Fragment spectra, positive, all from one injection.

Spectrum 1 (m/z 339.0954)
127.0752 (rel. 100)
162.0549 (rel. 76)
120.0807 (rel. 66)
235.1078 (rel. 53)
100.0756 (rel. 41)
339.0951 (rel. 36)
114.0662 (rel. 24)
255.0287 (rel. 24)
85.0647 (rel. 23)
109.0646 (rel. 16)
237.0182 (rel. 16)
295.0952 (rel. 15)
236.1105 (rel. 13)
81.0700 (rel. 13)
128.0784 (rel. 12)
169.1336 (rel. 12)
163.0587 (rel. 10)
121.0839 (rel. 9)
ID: By mass alone: 169.1336 C9H17N2O+, 127.0752 C7H11O2+, 120.0807 C8H10N+, 114.0662 C4H8N3O+, 109.0646 C7H9O+, 100.0756 C5H10NO+, 85.0647 C5H9O+, 81.0700 C6H9+. Often a marker: 120.0807 (phenylalanine immonium); isomers are possible. Retention time: 54 s.

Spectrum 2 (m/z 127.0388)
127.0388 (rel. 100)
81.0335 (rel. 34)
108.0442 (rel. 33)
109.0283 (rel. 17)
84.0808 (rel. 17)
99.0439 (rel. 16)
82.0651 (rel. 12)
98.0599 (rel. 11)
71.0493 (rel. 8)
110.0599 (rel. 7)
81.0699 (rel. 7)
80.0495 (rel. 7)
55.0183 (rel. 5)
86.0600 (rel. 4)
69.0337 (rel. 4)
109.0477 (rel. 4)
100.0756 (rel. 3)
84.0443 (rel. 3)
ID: Precursor loses H2O to 109.0283, CO to 99.0439, CH2O2 to 81.0335. By mass alone: 109.0283 C6H5O2+, 99.0439 C5H7O2+, 81.0335 C5H5O+, 71.0493 C4H7O+, 69.0337 C4H5O+, 55.0183 C3H3O+. Retention time: 46 s.

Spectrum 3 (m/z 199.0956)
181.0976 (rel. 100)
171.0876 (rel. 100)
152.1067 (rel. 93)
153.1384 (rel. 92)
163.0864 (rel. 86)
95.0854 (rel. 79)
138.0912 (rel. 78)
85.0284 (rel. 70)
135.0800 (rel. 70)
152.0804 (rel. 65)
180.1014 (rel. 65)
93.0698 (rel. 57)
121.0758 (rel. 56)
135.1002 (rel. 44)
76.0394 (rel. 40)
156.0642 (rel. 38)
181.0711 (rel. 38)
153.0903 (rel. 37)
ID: Precursor loses CH2O2 to 153.0903, CH2O2 + H2O to 135.0800. By mass alone: 171.0876 C6H11N4O2+, 138.0912 C8H12NO+, 121.0758 C7H9N2+, 95.0854 C7H11+, 93.0698 C7H9+, 85.0284 C4H5O2+, 76.0394 C2H6NO2+. Retention time: 53 s.

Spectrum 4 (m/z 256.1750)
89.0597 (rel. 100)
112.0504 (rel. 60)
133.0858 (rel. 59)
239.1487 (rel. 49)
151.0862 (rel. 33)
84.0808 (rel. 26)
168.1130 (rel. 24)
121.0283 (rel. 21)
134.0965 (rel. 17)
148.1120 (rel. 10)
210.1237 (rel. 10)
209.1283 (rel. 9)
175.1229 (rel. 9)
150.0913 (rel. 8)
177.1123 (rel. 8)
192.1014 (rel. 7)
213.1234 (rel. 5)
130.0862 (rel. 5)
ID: Tentative composition C10H26NO6+. Retention time: 49 s.
Peak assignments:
239.1487: C10H23O6+
177.1123: C8H17O4+
133.0858: C6H13O3+
89.0597: C4H9O2+

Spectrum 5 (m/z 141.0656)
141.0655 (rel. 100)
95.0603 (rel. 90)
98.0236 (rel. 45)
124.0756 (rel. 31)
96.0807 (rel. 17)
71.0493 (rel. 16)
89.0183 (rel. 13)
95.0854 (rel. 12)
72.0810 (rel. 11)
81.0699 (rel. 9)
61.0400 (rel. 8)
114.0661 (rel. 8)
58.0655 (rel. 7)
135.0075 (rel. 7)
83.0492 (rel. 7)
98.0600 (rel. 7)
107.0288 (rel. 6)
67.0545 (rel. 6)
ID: Likely formula C6H8N2O2 ([M+H]+, ion C6H9N2O2+). Retention time: 46 s.
Peak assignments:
141.0655: C6H9N2O2+ precursor
98.0600: C5H8NO+
98.0236: C4H4NO2+
95.0603: C5H7N2+
83.0492: C5H7O+
71.0493: C4H7O+
67.0545: C5H7+
58.0655: C3H8N+

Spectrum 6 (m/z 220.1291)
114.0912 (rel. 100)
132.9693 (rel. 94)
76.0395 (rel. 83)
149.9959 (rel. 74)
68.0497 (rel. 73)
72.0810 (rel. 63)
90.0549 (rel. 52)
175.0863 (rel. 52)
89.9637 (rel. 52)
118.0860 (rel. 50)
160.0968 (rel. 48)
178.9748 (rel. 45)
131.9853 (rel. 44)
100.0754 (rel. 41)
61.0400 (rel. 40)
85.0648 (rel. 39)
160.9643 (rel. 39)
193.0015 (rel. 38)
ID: By mass alone: 160.0968 C7H14NO3+, 118.0860 C5H12NO2+, 114.0912 C6H12NO+, 100.0754 C5H10NO+, 90.0549 C3H8NO2+, 85.0648 C5H9O+, 76.0395 C2H6NO2+, 72.0810 C4H10N+, 68.0497 C4H6N+. Retention time: 53 s.

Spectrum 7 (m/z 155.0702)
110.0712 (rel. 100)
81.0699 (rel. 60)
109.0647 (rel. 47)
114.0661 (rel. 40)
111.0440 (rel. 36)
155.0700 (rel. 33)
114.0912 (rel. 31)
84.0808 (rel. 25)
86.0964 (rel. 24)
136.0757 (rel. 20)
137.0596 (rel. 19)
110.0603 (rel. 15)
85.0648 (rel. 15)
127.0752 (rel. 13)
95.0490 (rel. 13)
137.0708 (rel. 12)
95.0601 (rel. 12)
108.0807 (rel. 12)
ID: Precursor loses H2O to 137.0596, CO to 127.0752, CH2O2 to 109.0647, C2H2O3 to 81.0699. By mass alone: 127.0752 C7H11O2+, 114.0661 C4H8N3O+, 111.0440 C6H7O2+, 110.0712 C5H8N3+, 110.0603 C6H8NO+, 109.0647 C7H9O+, 95.0601 C5H7N2+, 95.0490 C6H7O+, 85.0648 C5H9O+, 81.0699 C6H9+. Often a marker: 110.0712 (histidine immonium); isomers are possible. Retention time: 55 s.

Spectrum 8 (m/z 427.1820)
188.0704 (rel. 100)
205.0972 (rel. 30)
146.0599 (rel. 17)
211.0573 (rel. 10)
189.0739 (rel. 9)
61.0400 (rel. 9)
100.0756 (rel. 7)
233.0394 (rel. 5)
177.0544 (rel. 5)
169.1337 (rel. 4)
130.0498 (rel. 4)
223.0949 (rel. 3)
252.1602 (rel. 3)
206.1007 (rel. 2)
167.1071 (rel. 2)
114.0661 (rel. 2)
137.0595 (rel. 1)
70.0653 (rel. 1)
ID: By mass alone: 100.0756 C5H10NO+. Formula candidates: C18H27N4O8+ (score 0.18, explains 92%). Retention time: 51 s.

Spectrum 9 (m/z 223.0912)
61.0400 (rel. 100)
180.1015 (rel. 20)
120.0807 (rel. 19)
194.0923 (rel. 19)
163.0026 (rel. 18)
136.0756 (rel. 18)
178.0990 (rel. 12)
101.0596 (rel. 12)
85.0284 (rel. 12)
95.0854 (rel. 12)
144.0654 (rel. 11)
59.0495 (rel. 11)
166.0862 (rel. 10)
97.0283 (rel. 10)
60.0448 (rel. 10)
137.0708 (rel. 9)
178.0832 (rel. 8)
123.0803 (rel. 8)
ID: Likely formula C7H14N2O6 ([M+H]+, ion C7H15N2O6+). This scan alone may not settle the call. Retention time: 54 s.
Peak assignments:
144.0654: C6H10NO3+
101.0596: C5H9O2+
97.0283: C5H5O2+
85.0284: C4H5O2+
60.0448: C2H6NO+
59.0495: C3H7O+
Ranked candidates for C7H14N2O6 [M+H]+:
0.33 NC(=O)NC1OC(CO)C(O)C(O)C1O
0.67 none of these

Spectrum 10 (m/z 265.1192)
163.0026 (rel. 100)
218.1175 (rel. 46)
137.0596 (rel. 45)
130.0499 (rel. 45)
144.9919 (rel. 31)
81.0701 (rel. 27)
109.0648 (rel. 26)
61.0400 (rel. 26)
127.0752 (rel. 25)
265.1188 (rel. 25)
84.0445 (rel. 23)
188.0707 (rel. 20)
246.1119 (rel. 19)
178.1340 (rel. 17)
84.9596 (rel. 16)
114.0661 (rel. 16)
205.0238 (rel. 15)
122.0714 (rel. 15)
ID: By mass alone: 130.0499 C5H8NO3+, 127.0752 C7H11O2+, 122.0714 C6H8N3+, 114.0661 C4H8N3O+, 109.0648 C7H9O+, 84.0445 C4H6NO+, 81.0701 C6H9+. Often a marker: 84.0445 (glutamate or glutamine fragment); isomers are possible. Retention time: 49 s.

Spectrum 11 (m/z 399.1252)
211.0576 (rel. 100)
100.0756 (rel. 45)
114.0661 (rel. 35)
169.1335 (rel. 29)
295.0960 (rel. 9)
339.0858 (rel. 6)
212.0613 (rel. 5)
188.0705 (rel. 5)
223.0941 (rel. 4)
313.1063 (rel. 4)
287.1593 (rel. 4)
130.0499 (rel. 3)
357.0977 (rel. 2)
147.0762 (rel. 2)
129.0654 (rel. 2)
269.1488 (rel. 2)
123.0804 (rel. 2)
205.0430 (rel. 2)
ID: By mass alone: 169.1335 C9H17N2O+, 114.0661 C4H8N3O+, 100.0756 C5H10NO+. Retention time: 55 s.

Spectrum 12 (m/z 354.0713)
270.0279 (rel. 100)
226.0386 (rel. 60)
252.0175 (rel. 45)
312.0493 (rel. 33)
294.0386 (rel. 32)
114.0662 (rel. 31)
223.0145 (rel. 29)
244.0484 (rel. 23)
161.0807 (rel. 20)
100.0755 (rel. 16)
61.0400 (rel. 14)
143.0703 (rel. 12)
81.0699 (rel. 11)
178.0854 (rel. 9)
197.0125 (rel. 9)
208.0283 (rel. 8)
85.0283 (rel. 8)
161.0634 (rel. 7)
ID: Reads as metal adduct ion. Retention time: 48 s.

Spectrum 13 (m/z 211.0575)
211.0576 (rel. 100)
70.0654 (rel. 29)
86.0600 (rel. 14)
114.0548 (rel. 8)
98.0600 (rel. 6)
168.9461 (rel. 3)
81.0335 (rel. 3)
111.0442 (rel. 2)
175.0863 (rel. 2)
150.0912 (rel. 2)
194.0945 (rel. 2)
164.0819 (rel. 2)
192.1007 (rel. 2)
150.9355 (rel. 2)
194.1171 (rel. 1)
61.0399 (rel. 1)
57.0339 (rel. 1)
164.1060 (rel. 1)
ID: By mass alone: 111.0442 C6H7O2+, 81.0335 C5H5O+. Retention time: 48 s.

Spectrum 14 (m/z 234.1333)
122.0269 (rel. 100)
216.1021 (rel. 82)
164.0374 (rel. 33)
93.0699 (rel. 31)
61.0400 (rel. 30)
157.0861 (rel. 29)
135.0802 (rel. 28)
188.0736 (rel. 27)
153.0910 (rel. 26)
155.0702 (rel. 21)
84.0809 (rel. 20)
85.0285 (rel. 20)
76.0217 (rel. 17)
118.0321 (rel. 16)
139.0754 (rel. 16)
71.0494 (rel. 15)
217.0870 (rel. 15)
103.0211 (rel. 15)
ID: Ion formula C10H20NO5+; adduct and structure open. This scan alone may not settle the call. Retention time: 48 s.

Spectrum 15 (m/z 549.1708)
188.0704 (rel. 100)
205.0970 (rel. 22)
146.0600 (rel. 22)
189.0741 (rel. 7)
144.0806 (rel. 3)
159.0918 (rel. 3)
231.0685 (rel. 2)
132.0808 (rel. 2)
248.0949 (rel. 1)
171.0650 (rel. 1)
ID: Formula candidates: C25H29N2O12+ (score 0.50, explains 91%). If C25H29N2O12+: peaks explained: 205.0970 C11H13N2O2+, 188.0704 C11H10NO2+, 146.0600 C9H8NO+. Retention time: 53 s.

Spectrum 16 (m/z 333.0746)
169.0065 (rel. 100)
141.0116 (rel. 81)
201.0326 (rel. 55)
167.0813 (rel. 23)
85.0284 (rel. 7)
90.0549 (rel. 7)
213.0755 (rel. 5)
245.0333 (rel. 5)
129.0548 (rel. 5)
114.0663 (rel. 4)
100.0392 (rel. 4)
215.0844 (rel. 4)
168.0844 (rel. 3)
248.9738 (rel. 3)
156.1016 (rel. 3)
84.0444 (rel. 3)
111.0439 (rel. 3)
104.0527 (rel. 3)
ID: Likely COC(=O)Cc1cn(C2OC(CO)C(O)C2O)c(=S)[nH]c1=O (C12H16N2O7S, [M+H]+). Retention time: 51 s.
Peak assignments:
213.0755: C10H13O5+
201.0326: C7H9N2O3S+ (*n1cc(CC(=O)OC)c(=O)[nH]c1=S)
169.0065: C6H5N2O2S+
167.0813: C8H11N2O2+
141.0116: C5H5N2OS+
129.0548: C6H9O3+
90.0549: C3H8NO2+
85.0284: C4H5O2+
Ranked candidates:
0.73 COC(=O)Cc1cn(C2OC(CO)C(O)C2O)c(=S)[nH]c1=O as [M+H]+
0.04 COC(=O)CSc1[nH]c(=O)cc[n+]1C1OC(CO)C(O)C1O as [M+H]+
0.23 none of these

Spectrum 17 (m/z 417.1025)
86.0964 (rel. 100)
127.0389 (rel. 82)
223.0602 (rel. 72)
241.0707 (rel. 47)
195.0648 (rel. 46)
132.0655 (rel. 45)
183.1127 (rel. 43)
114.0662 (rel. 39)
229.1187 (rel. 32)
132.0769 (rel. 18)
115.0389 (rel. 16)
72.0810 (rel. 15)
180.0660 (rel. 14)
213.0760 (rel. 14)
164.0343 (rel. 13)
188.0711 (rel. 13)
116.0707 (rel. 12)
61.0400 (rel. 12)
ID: Precursor loses C6H8O6 to 241.0707. By mass alone: 132.0655 C5H10NO3+, 127.0389 C6H7O3+, 116.0707 C5H10NO2+, 115.0389 C5H7O3+, 114.0662 C4H8N3O+, 86.0964 C5H12N+, 72.0810 C4H10N+. Often a marker: 86.0964 (leucine or isoleucine immonium); isomers are possible. Retention time: 48 s.

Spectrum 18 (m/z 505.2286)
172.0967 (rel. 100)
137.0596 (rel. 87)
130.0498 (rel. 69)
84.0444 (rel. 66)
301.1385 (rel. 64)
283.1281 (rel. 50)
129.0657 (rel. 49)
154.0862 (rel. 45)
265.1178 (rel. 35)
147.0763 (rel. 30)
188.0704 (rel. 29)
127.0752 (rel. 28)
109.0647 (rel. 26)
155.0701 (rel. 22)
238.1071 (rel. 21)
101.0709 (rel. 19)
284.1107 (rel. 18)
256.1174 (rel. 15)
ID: Likely formula C24H32N4O8 ([M+H]+, ion C24H33N4O8+). Retention time: 50 s.
Peak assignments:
301.1385: C13H21N2O6+
284.1107: C11H16N4O5+•
283.1281: C13H19N2O5+
265.1178: C13H17N2O4+
256.1174: C12H18NO5+
238.1071: C12H16NO4+
188.0704: C11H10NO2+
172.0967: C8H14NO3+
155.0701: C8H11O3+
154.0862: C8H12NO2+
147.0763: C5H11N2O3+
137.0596: C8H9O2+
130.0498: C5H8NO3+
129.0657: C5H9N2O2+
127.0752: C7H11O2+
109.0647: C7H9O+
101.0709: C4H9N2O+
84.0444: C4H6NO+

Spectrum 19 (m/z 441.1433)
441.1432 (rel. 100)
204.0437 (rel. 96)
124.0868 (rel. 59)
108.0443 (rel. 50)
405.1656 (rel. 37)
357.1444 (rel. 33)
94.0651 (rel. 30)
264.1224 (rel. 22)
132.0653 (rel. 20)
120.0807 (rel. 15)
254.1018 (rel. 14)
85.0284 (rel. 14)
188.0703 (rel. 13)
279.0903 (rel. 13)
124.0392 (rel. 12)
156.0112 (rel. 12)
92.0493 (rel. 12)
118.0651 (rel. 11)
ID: Likely Cc1cc(C)nc(NS(=O)(=O)c2ccc(NC3OC(CO)C(O)C(O)C3O)cc2)n1 (C18H24N4O7S, [M+H]+). Retention time: 49 s.
Peak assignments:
441.1432: C18H25N4O7S+ precursor
279.0903: C12H15N4O2S+ (*Nc1ccc(S(=O)(=O)Nc2nc(C)cc(C)n2)cc1)
264.1224: C14H18NO4+
254.1018: C12H16NO5+ (*c1ccc(NC2OC(CO)C(O)C(O)C2O)cc1)
188.0703: C11H10NO2+
156.0112: C6H6NO2S+
132.0653: C5H10NO3+
124.0868: C6H10N3+ (*Nc1nc(C)cc(C)n1)
124.0392: C6H6NO2+
120.0807: C8H10N+
118.0651: C8H8N+
108.0443: C6H6NO+
94.0651: C6H8N+
92.0493: C6H6N+
85.0284: C4H5O2+
Ranked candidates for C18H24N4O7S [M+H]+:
0.72 Cc1cc(C)nc(NS(=O)(=O)c2ccc(NC3OC(CO)C(O)C(O)C3O)cc2)n1
0.28 none of these

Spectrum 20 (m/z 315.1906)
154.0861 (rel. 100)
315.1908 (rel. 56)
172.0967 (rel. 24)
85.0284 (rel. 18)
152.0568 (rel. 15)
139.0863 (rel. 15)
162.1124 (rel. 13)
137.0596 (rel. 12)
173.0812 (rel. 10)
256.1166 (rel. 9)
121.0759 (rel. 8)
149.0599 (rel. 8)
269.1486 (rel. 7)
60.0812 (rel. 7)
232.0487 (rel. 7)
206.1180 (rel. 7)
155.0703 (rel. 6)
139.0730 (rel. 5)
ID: Tentative composition C15H27N2O5+. This scan alone may not settle the call. Retention time: 46 s.
Peak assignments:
315.1908: C15H27N2O5+ precursor
269.1486: C13H21N2O4+
256.1166: C12H18NO5+
206.1180: C12H16NO2+
173.0812: C8H13O4+
172.0967: C8H14NO3+
162.1124: C7H16NO3+
155.0703: C8H11O3+
154.0861: C8H12NO2+
149.0599: C9H9O2+
139.0863: C7H11N2O+
137.0596: C8H9O2+
121.0759: C7H9N2+
85.0284: C4H5O2+
60.0812: C3H10N+

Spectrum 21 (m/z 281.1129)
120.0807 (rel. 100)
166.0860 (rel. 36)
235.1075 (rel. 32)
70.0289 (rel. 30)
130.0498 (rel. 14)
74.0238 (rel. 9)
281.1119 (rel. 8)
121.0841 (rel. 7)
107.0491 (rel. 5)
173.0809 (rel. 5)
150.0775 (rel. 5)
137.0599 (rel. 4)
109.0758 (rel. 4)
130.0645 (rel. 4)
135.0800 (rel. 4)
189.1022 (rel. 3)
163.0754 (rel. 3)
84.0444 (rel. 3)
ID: [M+H]+ of C13H16N2O5; best candidate, uncertain: beta-aspartyl-phenylalanine, NC(CC(=O)NC(Cc1ccccc1)C(=O)O)C(=O)O. Retention time: 52 s.
Peak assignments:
281.1119: C13H17N2O5+ precursor
235.1075: C12H15N2O3+
173.0809: C8H13O4+
166.0860: C9H12NO2+
137.0599: C8H9O2+
130.0498: C5H8NO3+
120.0807: C8H10N+
109.0758: C6H9N2+
107.0491: C7H7O+
74.0238: C2H4NO2+
70.0289: C3H4NO+
Ranked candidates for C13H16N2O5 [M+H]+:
0.60 beta-aspartyl-phenylalanine, NC(CC(=O)NC(Cc1ccccc1)C(=O)O)C(=O)O
0.05 Asp-Phe, NC(CC(=O)O)C(=O)NC(Cc1ccccc1)C(=O)O
0.35 none of these

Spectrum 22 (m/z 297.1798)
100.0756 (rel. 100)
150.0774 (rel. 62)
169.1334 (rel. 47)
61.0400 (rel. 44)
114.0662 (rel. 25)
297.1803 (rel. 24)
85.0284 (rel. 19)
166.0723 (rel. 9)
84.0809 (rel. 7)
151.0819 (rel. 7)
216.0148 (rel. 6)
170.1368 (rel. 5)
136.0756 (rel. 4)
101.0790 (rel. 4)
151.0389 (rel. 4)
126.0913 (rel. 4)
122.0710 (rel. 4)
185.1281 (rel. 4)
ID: By mass alone: 169.1334 C9H17N2O+, 166.0723 C6H8N5O+, 150.0774 C6H8N5+, 100.0756 C5H10NO+, 85.0284 C4H5O2+, 84.0809 C5H10N+. Retention time: 47 s.

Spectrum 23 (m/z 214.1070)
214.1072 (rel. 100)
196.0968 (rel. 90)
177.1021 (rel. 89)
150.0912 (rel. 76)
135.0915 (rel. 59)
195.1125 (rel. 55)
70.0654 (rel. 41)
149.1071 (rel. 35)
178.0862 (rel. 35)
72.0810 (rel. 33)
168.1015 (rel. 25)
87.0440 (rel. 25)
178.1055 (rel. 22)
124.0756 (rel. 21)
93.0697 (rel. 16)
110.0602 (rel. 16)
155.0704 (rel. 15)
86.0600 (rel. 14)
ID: Likely formula C10H15NO4 ([M+H]+, ion C10H16NO4+). Retention time: 49 s.
Peak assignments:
214.1072: C10H16NO4+ precursor
196.0968: C10H14NO3+
178.0862: C10H12NO2+
168.1015: C9H14NO2+
155.0704: C8H11O3+
150.0912: C9H12NO+
124.0756: C7H10NO+
110.0602: C6H8NO+
93.0697: C7H9+
87.0440: C4H7O2+
86.0600: C4H8NO+
72.0810: C4H10N+
70.0654: C4H8N+

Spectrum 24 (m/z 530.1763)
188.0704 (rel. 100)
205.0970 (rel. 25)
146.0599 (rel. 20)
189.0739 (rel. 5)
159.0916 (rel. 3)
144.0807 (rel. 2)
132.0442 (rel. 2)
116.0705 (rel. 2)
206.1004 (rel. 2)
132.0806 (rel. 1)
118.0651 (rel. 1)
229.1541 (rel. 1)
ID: Formula candidates: C25H28N3O10+ (score 0.12, explains 96%). Retention time: 50 s.

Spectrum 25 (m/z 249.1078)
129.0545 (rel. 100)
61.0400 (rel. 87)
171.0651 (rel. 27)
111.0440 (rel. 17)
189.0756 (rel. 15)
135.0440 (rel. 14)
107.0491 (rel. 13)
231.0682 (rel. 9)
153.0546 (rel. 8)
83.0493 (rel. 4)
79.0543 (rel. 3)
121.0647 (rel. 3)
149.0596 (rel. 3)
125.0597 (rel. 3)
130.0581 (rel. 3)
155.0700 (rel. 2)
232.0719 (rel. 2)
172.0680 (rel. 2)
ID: Likely formula C9H16N2O6 ([M+H]+, ion C9H17N2O6+). Retention time: 52 s.
Peak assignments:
189.0756: C8H13O5+
171.0651: C8H11O4+
153.0546: C8H9O3+
135.0440: C8H7O2+
129.0545: C6H9O3+
111.0440: C6H7O2+
107.0491: C7H7O+
83.0493: C5H7O+

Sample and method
Organism: Homo sapiens
MS platform: Q Exactive
Sample metadata: method: C18 RP-UHPLC, positive mode, Q Exactive; material: urine; clinical group: type 1 diabetes, overweight
Project: IIN - Seed Urine Data
Accession: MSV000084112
